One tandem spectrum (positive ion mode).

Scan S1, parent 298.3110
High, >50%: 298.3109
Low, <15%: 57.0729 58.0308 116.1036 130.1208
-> Best ion formula, uncertain: C19H40NO+. Elutes at 3.6 min.

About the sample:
Organism: Homo sapiens
Material: plasma
Project: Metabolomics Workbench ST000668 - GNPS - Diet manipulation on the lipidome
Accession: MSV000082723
